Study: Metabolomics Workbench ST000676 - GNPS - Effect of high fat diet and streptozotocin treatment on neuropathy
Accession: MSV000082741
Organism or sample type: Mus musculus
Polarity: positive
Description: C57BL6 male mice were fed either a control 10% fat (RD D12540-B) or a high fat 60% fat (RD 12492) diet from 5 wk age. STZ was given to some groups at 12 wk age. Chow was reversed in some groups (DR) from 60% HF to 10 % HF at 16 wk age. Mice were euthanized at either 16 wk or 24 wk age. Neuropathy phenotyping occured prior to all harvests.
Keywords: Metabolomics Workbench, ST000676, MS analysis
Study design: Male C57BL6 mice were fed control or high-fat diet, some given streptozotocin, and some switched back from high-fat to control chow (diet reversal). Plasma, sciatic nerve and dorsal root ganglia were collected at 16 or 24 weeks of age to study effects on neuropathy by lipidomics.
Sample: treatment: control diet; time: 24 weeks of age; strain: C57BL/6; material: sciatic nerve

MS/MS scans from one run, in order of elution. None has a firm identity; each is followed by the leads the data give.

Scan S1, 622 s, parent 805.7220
184.0684 2
523.4718 17 C33H63O4+
549.4862 100 C35H65O4+
551.5016 42 C35H67O4+
577.5162 19 C37H69O4+
690.6468 14
805.7263 88 C51H97O6+ (precursor)
-> Tentative composition C51H97O6+.

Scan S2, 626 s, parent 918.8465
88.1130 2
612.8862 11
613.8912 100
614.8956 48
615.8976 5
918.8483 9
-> Tentative composition C58H112NO6+. This scan alone may not settle the call. Some main peaks are unassigned, so the spectrum may be mixed.

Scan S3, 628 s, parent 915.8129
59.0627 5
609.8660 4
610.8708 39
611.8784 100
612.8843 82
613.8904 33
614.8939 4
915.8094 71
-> Tentative composition C57H107N2O6+. This ion alone may not settle the call. Some main peaks are unassigned, so the spectrum may be mixed.

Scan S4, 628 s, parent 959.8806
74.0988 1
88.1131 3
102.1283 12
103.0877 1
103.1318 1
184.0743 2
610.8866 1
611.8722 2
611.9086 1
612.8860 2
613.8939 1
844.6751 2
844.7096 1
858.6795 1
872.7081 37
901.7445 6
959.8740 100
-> Tentative composition C61H116NO6+. What was isolated is the M+1 isotope of that ion.

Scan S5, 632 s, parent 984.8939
88.1129 2
102.1271 7
577.5259 1
589.5184 1 C38H69O4+
589.5299 1
603.5376 1
603.5596 1 C39H73NO3+•
604.5355 1
826.7478 1
850.7859 1 C53H104NO6+
883.7439 3
883.7855 1
897.7051 1
924.6743 1
926.7314 2
984.8905 100 C63H118NO6+ (precursor)
-> Tentative composition C63H118NO6+.

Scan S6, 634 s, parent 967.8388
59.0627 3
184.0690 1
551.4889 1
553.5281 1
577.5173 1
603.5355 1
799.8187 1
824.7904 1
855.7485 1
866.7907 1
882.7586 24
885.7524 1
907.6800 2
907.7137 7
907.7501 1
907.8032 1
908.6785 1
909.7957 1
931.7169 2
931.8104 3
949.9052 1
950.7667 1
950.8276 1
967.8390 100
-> Tentative composition C61H111N2O6+. This ion alone may not settle the call.

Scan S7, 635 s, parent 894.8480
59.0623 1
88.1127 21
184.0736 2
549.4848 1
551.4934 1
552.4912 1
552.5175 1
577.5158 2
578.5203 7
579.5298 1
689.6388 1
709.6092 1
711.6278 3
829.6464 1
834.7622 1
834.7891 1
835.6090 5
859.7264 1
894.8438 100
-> Ion formula C56H112NO6+; adduct and structure open. Likely class: Glycerolipids. This scan alone may not settle the call.

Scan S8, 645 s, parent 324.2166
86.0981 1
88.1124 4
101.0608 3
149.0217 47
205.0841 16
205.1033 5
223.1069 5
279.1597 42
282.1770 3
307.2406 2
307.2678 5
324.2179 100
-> Tentative composition C18H30NO4+. This spectrum alone may not be enough to confirm it.

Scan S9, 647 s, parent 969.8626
59.0627 2
184.0730 2
580.5528 1
670.5689 1
672.6161 1
868.6692 1
881.9861 2
884.7712 35 C56H102NO6+
886.7374 1
887.7799 1
909.7415 1
909.7867 10 C59H105O6+
911.7706 2
911.8113 3 C58H107N2O5+
925.7805 1
952.8387 1
966.7484 1
969.8531 100 C61H113N2O6+ (precursor)
-> Tentative composition C61H113N2O6+. This ion alone may not settle the call.

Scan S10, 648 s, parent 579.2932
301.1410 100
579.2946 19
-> Tentative composition C32H44NaO8+.

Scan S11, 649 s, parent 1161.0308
264.2685 1
513.4141 1
524.2696 9
612.6089 1
618.6140 1
630.6162 10
632.6337 1
648.6317 1
774.5410 7
792.6698 3 C48H90NO7+
882.7906 1
883.7959 1
1143.0166 41 C72H136NO8+
1143.8818 1
1161.0380 100 C72H138NO9+ (precursor)
-> Likely formula C72H137NO9 ([M+H]+, ion C72H138NO9+).

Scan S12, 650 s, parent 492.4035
60.0835 2
102.1276 100 C6H16N+
404.3922 6
492.4049 60 C30H54NO4+ (precursor)
-> Tentative composition C30H54NO4+.

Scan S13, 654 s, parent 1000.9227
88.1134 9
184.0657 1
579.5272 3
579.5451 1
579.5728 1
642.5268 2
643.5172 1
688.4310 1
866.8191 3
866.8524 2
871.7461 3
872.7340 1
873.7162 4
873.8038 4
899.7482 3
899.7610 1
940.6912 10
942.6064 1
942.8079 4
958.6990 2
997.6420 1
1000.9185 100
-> Tentative composition C64H122NO6+. This scan alone may not settle the call.

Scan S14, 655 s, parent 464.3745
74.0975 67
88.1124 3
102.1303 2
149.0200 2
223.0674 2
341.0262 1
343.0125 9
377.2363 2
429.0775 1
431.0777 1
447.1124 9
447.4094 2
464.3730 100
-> Tentative composition C28H50NO4+. This scan alone may not settle the call.

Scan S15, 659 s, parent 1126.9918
517.4634 1
547.4667 1
549.4868 2
571.4770 1
573.4875 9
575.5019 11
577.5179 3
599.5040 4
601.5189 5
603.5359 2
827.7084 7 C53H95O6+
829.7227 4 C53H97O6+
837.7391 1
853.7282 11 C55H97O6+
855.7461 15 C55H99O6+
881.7582 1 C57H101O6+
1109.9402 1
1109.9730 2 C71H129O8+
1126.9960 100 C71H132NO8+ (precursor)
-> Tentative composition C71H132NO8+. Likely class: Glycerolipids.

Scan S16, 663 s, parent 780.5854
294.3125 1
361.2738 1
389.3037 29 C25H41O3+
392.2909 13 C20H43NO4P+
417.3332 1
420.3224 1
507.5164 1
597.4780 1
639.5635 1
745.6259 2
762.5861 1
780.5853 100 C45H83NO7P+ (precursor)
-> Tentative composition C45H83NO7P+. This scan alone may not settle the call.

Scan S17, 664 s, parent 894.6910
184.0736 1
549.5565 1 C37H73O2+
579.5322 8
593.5510 1 C38H73O4+
607.5645 15
621.5787 1
689.6487 1
711.6264 5
835.6162 10 C47H89NaO8P+
894.6935 100 C50H98NNaO8P+ (precursor)
-> Likely the lipid PC 42:1 (C50H98NO8P, [M+Na]+).

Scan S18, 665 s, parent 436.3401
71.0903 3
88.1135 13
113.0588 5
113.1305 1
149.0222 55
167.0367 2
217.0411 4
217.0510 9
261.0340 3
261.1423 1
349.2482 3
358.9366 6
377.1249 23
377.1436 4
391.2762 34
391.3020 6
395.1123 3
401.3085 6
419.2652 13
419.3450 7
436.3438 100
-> Ion formula C26H46NO4+; adduct and structure open. This scan alone may not settle the call.

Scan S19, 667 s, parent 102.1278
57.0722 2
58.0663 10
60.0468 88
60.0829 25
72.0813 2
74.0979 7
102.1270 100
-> Tentative composition C6H16N+. Possibly formed in the source.
